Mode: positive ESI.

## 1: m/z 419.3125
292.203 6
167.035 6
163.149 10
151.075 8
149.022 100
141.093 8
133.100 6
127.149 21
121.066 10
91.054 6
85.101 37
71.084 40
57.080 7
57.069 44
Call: Low-mass fragments fit 127.149 C9H19+, 91.054 C7H7+, 85.101 C6H13+, 71.084 C5H11+, 57.069 C4H9+. No confident formula. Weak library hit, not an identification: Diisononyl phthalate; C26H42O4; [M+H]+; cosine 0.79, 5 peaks. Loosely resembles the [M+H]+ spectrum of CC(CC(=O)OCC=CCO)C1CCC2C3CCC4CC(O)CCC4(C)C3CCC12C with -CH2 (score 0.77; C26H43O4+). Observed at 1580 s.

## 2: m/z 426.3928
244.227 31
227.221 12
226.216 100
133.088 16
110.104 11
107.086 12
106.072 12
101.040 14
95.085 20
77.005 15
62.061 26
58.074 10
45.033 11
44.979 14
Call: Ion formula probably C26H52NO3+. Observed at 1581 s.
Possible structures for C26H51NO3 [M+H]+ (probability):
- 2-(dodecanoylamino)ethyl dodecanoate, CCCCCCCCCCCC(=O)NCCOC(=O)CCCCCCCCCCC (8%)
- (14-amino-14-oxotetradecyl) dodecanoate, CCCCCCCCCCCC(=O)OCCCCCCCCCCCCCC(N)=O (5%)
- 2-[2-(dodecanoylamino)ethyl]dodecanoic acid, CCCCCCCCCCCC(=O)NCCC(CCCCCCCCCC)C(=O)O (3%)
- none of these (84%)
Peaks:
- 45.033: C2H5O+
- 62.061: C2H8NO+
- 95.085: C7H11+
- 107.086: C8H11+
- 226.216: C14H28NO+
- 244.227: C14H30NO2+

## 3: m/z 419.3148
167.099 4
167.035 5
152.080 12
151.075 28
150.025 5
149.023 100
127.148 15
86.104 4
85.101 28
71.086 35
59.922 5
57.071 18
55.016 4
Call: Low-mass fragments fit 127.148 C9H19+, 85.101 C6H13+, 71.086 C5H11+, 57.071 C4H9+. No confident formula. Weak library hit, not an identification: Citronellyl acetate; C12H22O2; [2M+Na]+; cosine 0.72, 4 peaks. Observed at 1584 s.

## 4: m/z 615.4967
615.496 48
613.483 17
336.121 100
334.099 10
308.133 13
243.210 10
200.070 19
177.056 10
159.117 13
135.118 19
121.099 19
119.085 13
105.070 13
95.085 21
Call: Ion formula probably C39H67O5+. Observed at 1584 s.

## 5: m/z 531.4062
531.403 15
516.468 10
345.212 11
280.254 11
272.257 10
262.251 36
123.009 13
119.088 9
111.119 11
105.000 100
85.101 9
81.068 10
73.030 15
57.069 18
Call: Likely Didodecyl 3,3'-sulphinylbispropionate, CCCCCCCCCCCCOC(=O)CC[S+]([O-])CCC(=O)OCCCCCCCCCCCC or a close isomer (C30H58O5S, [M+H]+). Likely class: Carboxylic acids and derivatives. Observed at 1583 s.
Possible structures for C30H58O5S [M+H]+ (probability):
- Didodecyl 3,3'-sulphinylbispropionate, CCCCCCCCCCCCOC(=O)CC[S+]([O-])CCC(=O)OCCCCCCCCCCCC (72%)
- none of these (28%)
Peaks:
- 57.069: C4H9+
- 85.101: C6H13+
- 105.000: C3H5O2S+
- 119.088: C6H15S+
- 531.403: C30H59O5S+ (precursor)

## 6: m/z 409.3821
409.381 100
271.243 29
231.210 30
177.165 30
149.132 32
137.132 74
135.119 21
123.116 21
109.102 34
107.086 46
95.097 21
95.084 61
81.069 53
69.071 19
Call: Ion formula probably C30H49+. Observed at 1584 s.

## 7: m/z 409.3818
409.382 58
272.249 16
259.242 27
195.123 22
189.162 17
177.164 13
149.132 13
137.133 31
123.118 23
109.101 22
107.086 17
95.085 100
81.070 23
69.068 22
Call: Ion formula probably C30H49+. Observed at 1584 s.
Peaks:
- 81.070: C6H9+
- 95.085: C7H11+
- 107.086: C8H11+
- 109.101: C8H13+
- 137.133: C10H17+
- 149.132: C11H17+
- 177.164: C13H21+
- 189.162: C14H21+
- 259.242: C19H31+
- 272.249: C20H32+•
- 409.382: C30H49+ (precursor)

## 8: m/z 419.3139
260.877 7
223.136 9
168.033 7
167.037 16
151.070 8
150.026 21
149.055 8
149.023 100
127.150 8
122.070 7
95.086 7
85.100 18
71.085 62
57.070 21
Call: Likely formula C26H42O4 ([M+H]+, ion C26H43O4+). Observed at 1580 s.
Peaks:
- 57.070: C4H9+
- 71.085: C5H11+
- 85.100: C6H13+
- 95.086: C7H11+
- 149.023: C8H5O3+

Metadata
Organism or sample type: Nepenthes x ventrata
MS platform: Bruker Daltonics maXis series
Preparation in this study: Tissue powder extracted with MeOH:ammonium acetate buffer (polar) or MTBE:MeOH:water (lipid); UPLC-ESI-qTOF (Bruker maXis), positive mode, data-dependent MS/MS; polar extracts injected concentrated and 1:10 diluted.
This injection: material: pitcher tissue; time: 72 h; extract: polar (methanol buffer); treatment: untreated (no prey); method: concentrated injection, positive mode
Study: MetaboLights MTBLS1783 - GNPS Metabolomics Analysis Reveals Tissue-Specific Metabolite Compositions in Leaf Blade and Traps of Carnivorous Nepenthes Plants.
Keywords: GNPS Metabolomics MetaboLights
